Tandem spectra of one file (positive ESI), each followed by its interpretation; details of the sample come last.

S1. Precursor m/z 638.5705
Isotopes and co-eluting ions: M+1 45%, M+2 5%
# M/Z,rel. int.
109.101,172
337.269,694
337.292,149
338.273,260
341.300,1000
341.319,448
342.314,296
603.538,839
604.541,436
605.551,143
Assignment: Composition C39H76NO5+; not identified further. Class: Glycerolipids. Retention 5.8 min. CE 20.
Peak assignments: m/z 109.101 C8H13+; m/z 337.292 C25H37+; m/z 341.319 C25H41+; m/z 342.314 C24H40N+; m/z 603.538 C39H71O4+ loss of H2O + NH3

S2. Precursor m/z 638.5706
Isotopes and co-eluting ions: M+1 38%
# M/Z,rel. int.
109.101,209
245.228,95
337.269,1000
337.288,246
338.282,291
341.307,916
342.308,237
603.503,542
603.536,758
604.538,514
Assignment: Composition C39H76NO5+; not identified further. Class: Glycerolipids. Retention 5.8 min. CE 20.
Peak assignments: m/z 109.101 C8H13+; m/z 245.228 C18H29+; m/z 337.288 C25H37+; m/z 341.307 C21H41O3+; m/z 603.536 C39H71O4+ loss of H2O + NH3

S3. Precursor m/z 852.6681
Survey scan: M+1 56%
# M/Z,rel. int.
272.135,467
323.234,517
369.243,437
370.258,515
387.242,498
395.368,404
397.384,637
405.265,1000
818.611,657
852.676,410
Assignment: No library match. Formula: undetermined. Retention 5.8 min. CE 20.

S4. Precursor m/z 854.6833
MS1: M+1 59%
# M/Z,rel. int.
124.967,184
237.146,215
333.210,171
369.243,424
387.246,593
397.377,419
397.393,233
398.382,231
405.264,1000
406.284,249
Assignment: Composition C53H92NO7+; not identified further. Class: Steroids and steroid derivatives. A better scan would help confirm this. Retention 5.8 min. CE 20.
Peak assignments: m/z 369.243 C24H33O3+; m/z 405.264 C24H37O5+; m/z 406.284 C20H40NO7+

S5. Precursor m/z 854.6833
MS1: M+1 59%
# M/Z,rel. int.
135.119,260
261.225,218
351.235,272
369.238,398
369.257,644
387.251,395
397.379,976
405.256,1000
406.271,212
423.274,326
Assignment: Ion C53H92NO7+, likely [M+NH4]+ of C53H88O7; structure open. Class: Steroids and steroid derivatives. Retention 5.8 min. CE 20.
Peak assignments: m/z 369.257 C28H33+; m/z 387.251 C24H35O4+; m/z 405.256 C31H33+; m/z 423.274 C24H39O6+
Possible structures for C53H88O7 [M+NH4]+ (probability): CCC=CCC=CCC=CCCCCCCCC(=O)OCC1OC(OC2CCC3(C)C(=CCC4C3CCC3(C)C(C(C)CCC(CC)C(C)C)CCC43)C2)C(O)C(O)C1O 0.17; not listed 0.83

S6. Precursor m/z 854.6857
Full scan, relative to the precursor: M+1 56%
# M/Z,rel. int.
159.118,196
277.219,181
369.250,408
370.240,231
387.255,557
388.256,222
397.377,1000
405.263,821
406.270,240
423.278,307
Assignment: Tentative composition C53H92NO7+. Retention 5.8 min. CE 20.
Peak assignments: m/z 159.118 C12H15+; m/z 277.219 C18H29O2+; m/z 370.240 C23H32NO3+; m/z 387.255 C24H35O4+; m/z 405.263 C24H37O5+

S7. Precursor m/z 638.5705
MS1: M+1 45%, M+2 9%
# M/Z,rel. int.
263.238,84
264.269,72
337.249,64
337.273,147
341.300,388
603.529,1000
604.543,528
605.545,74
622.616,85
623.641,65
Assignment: Composition C39H76NO5+; not identified further. Retention 5.8 min. CE 20.

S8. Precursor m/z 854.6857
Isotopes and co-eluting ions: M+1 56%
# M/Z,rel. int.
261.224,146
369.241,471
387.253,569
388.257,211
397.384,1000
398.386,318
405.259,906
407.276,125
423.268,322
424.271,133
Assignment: Ion C53H92NO7+, likely [M+NH4]+ of C53H88O7; structure open. Class: Steroids and steroid derivatives. Retention 5.8 min. CE 20.
Peak assignments: m/z 261.224 C18H29O+; m/z 369.241 C24H33O3+; m/z 387.253 C24H35O4+; m/z 397.384 C29H49+; m/z 405.259 C31H33+; m/z 423.268 C31H35O+
Possible structures for C53H88O7 [M+NH4]+ (probability): CCC=CCC=CCC=CCCCCCCCC(=O)OCC1OC(OC2CCC3(C)C(=CCC4C3CCC3(C)C(C(C)CCC(CC)C(C)C)CCC43)C2)C(O)C(O)C1O 0.17; not listed 0.83

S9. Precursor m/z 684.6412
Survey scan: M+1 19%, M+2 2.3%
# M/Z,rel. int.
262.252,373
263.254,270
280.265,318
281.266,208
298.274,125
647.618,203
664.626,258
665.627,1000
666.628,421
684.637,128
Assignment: Tentatively the lipid Cer 42:1;O4 (C42H83NO5, [M+H]+). What was isolated is the M+2 isotope of that ion. Retention 5.9 min. CE 20.

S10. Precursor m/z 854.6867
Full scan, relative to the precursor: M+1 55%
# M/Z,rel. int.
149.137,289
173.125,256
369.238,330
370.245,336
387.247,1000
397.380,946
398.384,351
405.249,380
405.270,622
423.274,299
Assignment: Composition C53H92NO7+; not identified further. A better scan would help confirm this. Much of the strong signal is not assigned to this ion. Retention 5.9 min. CE 20.

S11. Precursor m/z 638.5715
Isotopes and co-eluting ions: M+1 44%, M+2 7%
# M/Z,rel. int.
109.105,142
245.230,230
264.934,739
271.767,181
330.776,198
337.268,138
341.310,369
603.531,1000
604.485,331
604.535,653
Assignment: Tentative composition C39H76NO5+. Retention 5.9 min. CE 20.

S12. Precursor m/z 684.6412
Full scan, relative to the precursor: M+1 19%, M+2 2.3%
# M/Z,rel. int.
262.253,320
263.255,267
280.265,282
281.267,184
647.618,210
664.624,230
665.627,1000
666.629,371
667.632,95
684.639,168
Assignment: Tentative composition C42H84NO5+. What was isolated is the M+2 isotope of that ion. Retention 5.9 min. CE 20.

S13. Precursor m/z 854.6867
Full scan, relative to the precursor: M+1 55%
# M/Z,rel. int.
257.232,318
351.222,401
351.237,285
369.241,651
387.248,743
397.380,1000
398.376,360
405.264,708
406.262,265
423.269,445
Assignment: Tentative composition C53H92NO7+. Retention 5.9 min. CE 20.
Peak assignments: m/z 351.237 C17H35O7+; m/z 369.241 C24H33O3+; m/z 397.380 C29H49+; m/z 398.376 C28H48N+; m/z 405.264 C24H37O5+; m/z 406.262 C23H36NO5+; m/z 423.269 C31H35O+

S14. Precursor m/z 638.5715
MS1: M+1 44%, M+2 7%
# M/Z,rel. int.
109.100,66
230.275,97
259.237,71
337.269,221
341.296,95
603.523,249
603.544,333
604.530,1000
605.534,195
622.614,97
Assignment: Tentative composition C39H76NO5+. Class: Glycerolipids. Retention 5.9 min. CE 20.
Peak assignments: m/z 109.100 C8H13+; m/z 604.530 C38H70NO4+ loss of CH6O

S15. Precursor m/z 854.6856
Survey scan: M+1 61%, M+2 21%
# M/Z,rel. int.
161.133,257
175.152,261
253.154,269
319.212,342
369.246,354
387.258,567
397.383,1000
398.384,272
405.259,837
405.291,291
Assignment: Tentative composition C53H92NO7+. Retention 5.9 min. CE 20.
Peak assignments: m/z 161.133 C12H17+; m/z 319.212 C16H31O6+; m/z 397.383 C29H49+; m/z 405.259 C31H33+

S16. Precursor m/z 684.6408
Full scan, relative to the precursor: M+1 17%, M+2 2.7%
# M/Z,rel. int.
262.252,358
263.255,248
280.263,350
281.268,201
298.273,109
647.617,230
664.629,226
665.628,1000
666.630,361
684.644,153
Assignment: Likely the lipid Cer 42:1;O4 (C42H83NO5, [M+H]+). What was isolated is the M+2 isotope of that ion. Retention 5.9 min. CE 20.

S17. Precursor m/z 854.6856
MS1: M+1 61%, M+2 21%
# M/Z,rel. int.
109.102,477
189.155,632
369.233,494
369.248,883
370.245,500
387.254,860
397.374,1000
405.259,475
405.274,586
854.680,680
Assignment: Tentative composition C53H92NO7+. Class: Steroids and steroid derivatives. A better scan would help confirm this. Retention 5.9 min. CE 20.
Peak assignments: m/z 109.102 C8H13+; m/z 387.254 C24H35O4+; m/z 405.259 C31H33+; m/z 854.680 C53H92NO7+ precursor

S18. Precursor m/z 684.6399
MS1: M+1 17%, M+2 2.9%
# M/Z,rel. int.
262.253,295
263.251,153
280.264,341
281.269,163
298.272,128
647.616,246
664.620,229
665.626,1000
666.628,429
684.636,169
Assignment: Likely the lipid Cer 42:1;O4 (C42H83NO5, [M+H]+). What was isolated is the M+2 isotope of that ion. Retention 5.9 min. CE 20.

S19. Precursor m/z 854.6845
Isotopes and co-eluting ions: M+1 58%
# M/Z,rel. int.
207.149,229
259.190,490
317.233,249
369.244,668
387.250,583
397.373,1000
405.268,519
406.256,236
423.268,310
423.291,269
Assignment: Tentative composition C53H92NO7+. Class: Steroids and steroid derivatives. A better scan would help confirm this. Retention 5.9 min. CE 20.
Peak assignments: m/z 259.190 C14H27O4+; m/z 317.233 C17H33O5+; m/z 369.244 C24H33O3+; m/z 387.250 C24H35O4+; m/z 423.268 C31H35O+; m/z 423.291 C28H39O3+

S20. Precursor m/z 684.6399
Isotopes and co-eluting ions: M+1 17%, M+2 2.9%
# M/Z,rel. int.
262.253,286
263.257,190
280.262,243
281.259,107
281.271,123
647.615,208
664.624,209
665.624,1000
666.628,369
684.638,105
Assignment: Composition C42H84NO5+; not identified further. What was isolated is the M+2 isotope of that ion. Retention 5.9 min. CE 20.

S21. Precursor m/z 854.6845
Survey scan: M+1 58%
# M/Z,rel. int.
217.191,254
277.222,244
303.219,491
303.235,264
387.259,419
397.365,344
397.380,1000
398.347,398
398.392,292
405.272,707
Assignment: Tentative composition C53H92NO7+. Retention 5.9 min. CE 20.
Peak assignments: m/z 303.235 C20H31O2+; m/z 397.365 C25H49O3+; m/z 397.380 C29H49+

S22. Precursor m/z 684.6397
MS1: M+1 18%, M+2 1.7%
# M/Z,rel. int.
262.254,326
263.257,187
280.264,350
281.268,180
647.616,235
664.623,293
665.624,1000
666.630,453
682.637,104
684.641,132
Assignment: Composition C42H84NO5+; not identified further. What was isolated is the M+2 isotope of that ion. Retention 5.9 min. CE 20.

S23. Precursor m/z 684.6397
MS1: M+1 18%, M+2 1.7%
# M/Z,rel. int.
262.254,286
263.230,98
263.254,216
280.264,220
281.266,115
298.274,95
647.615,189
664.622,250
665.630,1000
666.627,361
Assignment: Likely the lipid Cer 42:1;O4 (C42H83NO5, [M+H]+). What was isolated is the M+2 isotope of that ion. Retention 5.9 min. CE 20.

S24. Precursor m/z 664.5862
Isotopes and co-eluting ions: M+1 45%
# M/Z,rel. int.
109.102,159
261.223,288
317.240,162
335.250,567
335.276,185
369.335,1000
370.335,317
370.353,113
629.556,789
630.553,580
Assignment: Composition C41H78NO5+; not identified further. Class: Glycerolipids. A better scan would help confirm this. Retention 6.0 min. CE 20.
Peak assignments: m/z 109.102 C8H13+; m/z 261.223 C18H29O+; m/z 369.335 C23H45O3+; m/z 370.335 C22H44NO3+; m/z 629.556 C41H73O4+ loss of H2O + NH3

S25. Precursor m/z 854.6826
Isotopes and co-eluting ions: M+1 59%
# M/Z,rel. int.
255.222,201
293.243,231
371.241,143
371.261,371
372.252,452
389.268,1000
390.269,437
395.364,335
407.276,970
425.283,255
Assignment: Composition C53H92NO7+; not identified further. Class: Steroids and steroid derivatives. A better scan would help confirm this. Retention 6.0 min. CE 20.
Peak assignments: m/z 371.241 C20H35O6+; m/z 372.252 C23H34NO3+; m/z 389.268 C24H37O4+; m/z 395.364 C29H47+; m/z 425.283 C31H37O+

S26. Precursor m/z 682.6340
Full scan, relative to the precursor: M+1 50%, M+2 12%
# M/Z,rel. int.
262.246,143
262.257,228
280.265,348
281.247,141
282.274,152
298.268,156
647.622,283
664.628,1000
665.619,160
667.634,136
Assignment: Ion C42H84NO5+, likely [M+H]+ of C42H83NO5; structure open. Class: Sphingolipids. Retention 6.0 min. CE 20.
Peak assignments: m/z 280.265 C18H34NO+; m/z 281.247 C18H33O2+; m/z 664.628 C42H82NO4+ loss of H2O

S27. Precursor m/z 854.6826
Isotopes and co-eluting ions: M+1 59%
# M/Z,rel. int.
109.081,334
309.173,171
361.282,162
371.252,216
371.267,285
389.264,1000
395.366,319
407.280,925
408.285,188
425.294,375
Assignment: Composition C53H92NO7+; not identified further. Class: Steroids and steroid derivatives. A better scan would help confirm this. Retention 6.0 min. CE 20.
Peak assignments: m/z 395.366 C29H47+; m/z 407.280 C24H39O5+

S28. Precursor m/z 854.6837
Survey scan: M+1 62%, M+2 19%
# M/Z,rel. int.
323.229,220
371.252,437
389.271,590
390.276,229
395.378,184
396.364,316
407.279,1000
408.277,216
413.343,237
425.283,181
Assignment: Composition C53H92NO7+; not identified further. Class: Steroids and steroid derivatives. A better scan would help confirm this. Retention 6.0 min. CE 20.
Peak assignments: m/z 389.271 C24H37O4+; m/z 396.364 C28H46N+; m/z 407.279 C24H39O5+; m/z 408.277 C23H38NO5+; m/z 413.343 C28H45O2+; m/z 425.283 C31H37O+

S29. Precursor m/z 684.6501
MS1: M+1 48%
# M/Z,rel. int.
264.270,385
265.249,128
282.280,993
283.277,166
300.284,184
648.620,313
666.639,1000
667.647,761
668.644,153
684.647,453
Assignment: Tentatively the lipid Cer 42:0;O4 (C42H85NO5, [M+H]+). Retention 6.0 min. CE 20.
Peak assignments: m/z 264.270 C18H34N+; m/z 282.280 C18H36NO+; m/z 666.639 C42H84NO4+ loss of H2O; m/z 684.647 C42H86NO5+ precursor

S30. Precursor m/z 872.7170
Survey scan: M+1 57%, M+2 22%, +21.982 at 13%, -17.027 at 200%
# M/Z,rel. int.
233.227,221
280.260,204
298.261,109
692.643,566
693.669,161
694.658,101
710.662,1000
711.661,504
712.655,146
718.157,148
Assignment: Ion C50H98NO10+, likely [M+H]+ of C50H97NO10; structure open. Retention 6.0 min. CE 20.
Peak assignments: m/z 233.227 C17H29+; m/z 693.669 C45H89O4+ loss of C5H9NO6; m/z 710.662 C44H88NO5+ loss of C6H10O5; m/z 711.661 C48H87O3+ loss of C2H11NO7; m/z 712.655 C47H86NO3+ loss of C3H12O7

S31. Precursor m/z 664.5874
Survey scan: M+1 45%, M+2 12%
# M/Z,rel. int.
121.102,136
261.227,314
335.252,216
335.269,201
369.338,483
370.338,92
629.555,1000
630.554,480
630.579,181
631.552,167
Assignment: Composition C41H78NO5+; not identified further. Class: Glycerolipids. A better scan would help confirm this. Retention 6.0 min. CE 20.
Peak assignments: m/z 121.102 C9H13+; m/z 369.338 C23H45O3+; m/z 629.555 C41H73O4+ loss of H2O + NH3

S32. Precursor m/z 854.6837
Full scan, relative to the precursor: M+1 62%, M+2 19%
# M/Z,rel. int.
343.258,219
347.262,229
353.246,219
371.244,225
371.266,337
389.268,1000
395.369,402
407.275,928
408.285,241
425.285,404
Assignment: Tentative composition C53H92NO7+. Retention 6.0 min. CE 20.
Peak assignments: m/z 353.246 C24H33O2+; m/z 371.244 C20H35O6+; m/z 389.268 C24H37O4+; m/z 395.369 C29H47+; m/z 407.275 C31H35+; m/z 425.285 C31H37O+

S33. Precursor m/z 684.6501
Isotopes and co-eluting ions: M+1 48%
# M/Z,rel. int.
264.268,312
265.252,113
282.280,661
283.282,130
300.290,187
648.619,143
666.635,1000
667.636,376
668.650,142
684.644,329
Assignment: Tentatively the lipid Cer 42:0;O4 (C42H85NO5, [M+H]+). Retention 6.0 min. CE 20.
Peak assignments: m/z 264.268 C18H34N+; m/z 265.252 C18H33O+; m/z 282.280 C18H36NO+; m/z 300.290 C18H38NO2+; m/z 666.635 C42H84NO4+ loss of H2O; m/z 684.644 C42H86NO5+ precursor

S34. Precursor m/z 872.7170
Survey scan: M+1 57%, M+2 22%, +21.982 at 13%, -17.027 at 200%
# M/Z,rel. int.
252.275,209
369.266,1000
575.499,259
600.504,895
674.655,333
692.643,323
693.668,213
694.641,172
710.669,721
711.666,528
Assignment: Tentative composition C50H98NO10+. Retention 6.0 min. CE 20.
Peak assignments: m/z 674.655 C48H84N+ loss of C2H14O10; m/z 694.641 C43H84NO5+ loss of C7H14O5; m/z 710.669 C44H88NO5+ loss of C6H10O5; m/z 711.666 C48H87O3+ loss of C2H11NO7

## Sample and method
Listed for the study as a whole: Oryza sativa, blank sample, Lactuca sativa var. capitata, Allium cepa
Mass spectrometer: Waters Xevo G2 Q-Tof
Sample metadata: tissue: fruit storage parenchyma(fruit flesh); organism: Cucurbita pepo var. melopepo
Data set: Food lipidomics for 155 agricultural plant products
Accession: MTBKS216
